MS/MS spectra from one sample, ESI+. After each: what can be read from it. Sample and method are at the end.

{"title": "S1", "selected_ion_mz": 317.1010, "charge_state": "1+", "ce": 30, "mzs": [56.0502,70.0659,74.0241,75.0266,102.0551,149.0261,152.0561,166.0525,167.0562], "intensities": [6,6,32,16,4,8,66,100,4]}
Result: Fragments with one fitting formula: 74.0241 C2H4NO2+. No formula scored well. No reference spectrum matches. Retention 133 s.

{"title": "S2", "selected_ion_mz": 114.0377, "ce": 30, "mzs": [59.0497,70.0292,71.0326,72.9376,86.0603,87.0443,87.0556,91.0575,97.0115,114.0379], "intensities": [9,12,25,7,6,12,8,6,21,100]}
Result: Best ion formula, uncertain: C4H5N2O2+. What was isolated is the M+1 isotope of that ion. The spectrum may be mixed. Retention 134 s.

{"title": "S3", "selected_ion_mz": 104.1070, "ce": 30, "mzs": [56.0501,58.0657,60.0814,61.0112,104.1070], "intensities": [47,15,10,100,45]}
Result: Ion formula C5H14NO+; adduct and structure open. The spectrum may be mixed. Retention 135 s.

{"title": "S4", "selected_ion_mz": 112.0504, "ce": 30, "mzs": [70.0292,95.0242,96.0082,112.0505], "intensities": [100,9,62,10], "label": ["C3H4NO+ (loss of CH2N2)","C4H3N2O+ (loss of NH3)","","precursor"]}
Result: [M+H]+ of C4H5N3O, probably Isocytosine, Nc1nc(=O)cc[nH]1. Class: Diazines. Estimated probability 0.72. Retention 136 s.
Structure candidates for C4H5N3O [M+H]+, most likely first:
Isocytosine, Nc1nc(=O)cc[nH]1: 72%
4-amino-5H-pyrimidin-2-one, NC1=NC(=O)N=CC1: 8%
not listed: 20%

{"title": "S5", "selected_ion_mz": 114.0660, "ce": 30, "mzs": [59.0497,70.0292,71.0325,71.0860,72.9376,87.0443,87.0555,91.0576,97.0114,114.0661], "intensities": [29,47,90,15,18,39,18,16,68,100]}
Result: Best ion formula, uncertain: C4H8N3O+. The spectrum may be mixed. Retention 136 s.

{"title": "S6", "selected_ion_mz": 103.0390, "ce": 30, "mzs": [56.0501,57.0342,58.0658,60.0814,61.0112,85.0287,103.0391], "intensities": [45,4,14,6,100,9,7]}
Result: Ion formula C4H7O3+; adduct and structure open. Another ion of the same compound would help confirm this. Much of the strong signal is not assigned to this ion. Retention 137 s.

{"title": "S7", "selected_ion_mz": 113.0344, "ce": 30, "mzs": [70.0292,95.0242,96.0082,113.0345], "intensities": [33,3,20,100], "label": ["C3H4NO+ (loss of HNCO)","C4H3N2O+ (loss of H2O)","C4H2NO2+ (loss of NH3)","precursor"]}
Result: Likely Uracil, O=c1cc[nH]c(=O)[nH]1 or a close isomer (C4H4N2O2, [M+H]+). Class: Diazines. Estimated probability 0.80. Retention 137 s.
Structure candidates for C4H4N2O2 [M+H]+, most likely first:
Uracil, O=c1cc[nH]c(=O)[nH]1: 40%
not listed: 60%

{"title": "S8", "selected_ion_mz": 79.0216, "ce": 30, "mzs": [61.0113,62.0191,62.9905,63.9983,79.0216], "intensities": [22,6,2,66,100], "label": ["C2H5S+ (loss of H2O)","","","","precursor"]}
Result: Best ion formula, uncertain: C2H7OS+. Estimated probability 0.90. Retention 137 s.
Structure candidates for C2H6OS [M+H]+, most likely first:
Dimethyl sulfoxide, C[S+](C)[O-]: 41%
2-Mercaptoethanol, OCCS: 4%
not listed: 55%

{"title": "S9", "selected_ion_mz": 102.0914, "ce": 30, "mzs": [56.0501,57.0341,57.0706,60.0450,74.0241,74.0605,84.0448,84.9600,85.0287,102.0914], "intensities": [65,20,4,91,19,24,17,10,100,51], "label": ["C3H6N+ (loss of C2H6O)","C3H5O+ (loss of C2H7N)","C4H9+ (loss of CH3NO)","C2H6NO+ (loss of C3H6)","","C3H8NO+ (loss of C2H4)","","","","precursor"]}
Result: Ion formula C5H12NO+; adduct and structure open. Estimated probability 0.90. The spectrum may be mixed. Retention 138 s.

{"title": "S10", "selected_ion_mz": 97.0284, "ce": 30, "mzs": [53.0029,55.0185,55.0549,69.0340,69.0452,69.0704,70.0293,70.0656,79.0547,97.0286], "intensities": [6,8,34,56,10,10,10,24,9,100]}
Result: Neutral losses: CO to 69.0340, C2H2O to 55.0185. Fragments with one fitting formula: 69.0340 C4H5O+. No formula scored well. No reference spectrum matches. Retention 139 s.

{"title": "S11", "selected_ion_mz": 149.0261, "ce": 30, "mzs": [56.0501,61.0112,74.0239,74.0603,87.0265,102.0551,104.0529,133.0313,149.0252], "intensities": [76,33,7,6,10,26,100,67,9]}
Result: Ion formula C5H9O3S+; adduct and structure open. Another ion of the same compound would help confirm this. Much of the strong signal is not assigned to this ion. The spectrum may be mixed. Retention 139 s.

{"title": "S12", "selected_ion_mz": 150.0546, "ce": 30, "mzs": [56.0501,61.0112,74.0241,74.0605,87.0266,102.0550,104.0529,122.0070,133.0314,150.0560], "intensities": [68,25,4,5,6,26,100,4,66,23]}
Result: Ion formula C8H8NO2+; adduct and structure open. Another ion of the same compound would help confirm this. The spectrum may be mixed. Retention 142 s.

{"title": "S13", "selected_ion_mz": 84.0811, "charge_state": "1+", "ce": 30, "mzs": [53.0028,56.0502,57.0342,67.0546,69.0810,84.0810], "intensities": [8,100,13,13,8,20], "label": ["","C3H6N+ (loss of C2H4)","","C5H7+ (loss of NH3)","","precursor"]}
Result: Likely formula C5H9N ([M+H]+, ion C5H10N+). Estimated probability 0.72. Retention 147 s.
Structure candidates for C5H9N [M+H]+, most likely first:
Pentanenitrile, CCCCC#N: 31%
2-methyl-3-methylideneazetidine, C=C1CNC1C: 4%
not listed: 65%

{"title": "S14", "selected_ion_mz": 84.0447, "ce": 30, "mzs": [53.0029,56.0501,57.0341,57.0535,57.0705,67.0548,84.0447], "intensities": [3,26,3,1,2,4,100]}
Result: Neutral losses: CO to 56.0501. No formula scored well. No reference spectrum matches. The spectrum may be mixed. Retention 147 s.

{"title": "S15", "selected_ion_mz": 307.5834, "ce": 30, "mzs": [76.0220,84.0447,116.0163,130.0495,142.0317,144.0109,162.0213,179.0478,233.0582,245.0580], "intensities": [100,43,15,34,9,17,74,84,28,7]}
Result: Fragments with one fitting formula: 84.0447 C4H6NO+. No formula scored well. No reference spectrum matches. The spectrum may be mixed. Retention 148 s.

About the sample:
Species: Homo sapiens
Strain: RKO
Material: colorectal cancer cells
Time: 72 h pyruvate deprivation
Treatment: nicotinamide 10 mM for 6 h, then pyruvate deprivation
Method: positive mode, HSS T3 reversed phase
Sample: sample source: cell
Study: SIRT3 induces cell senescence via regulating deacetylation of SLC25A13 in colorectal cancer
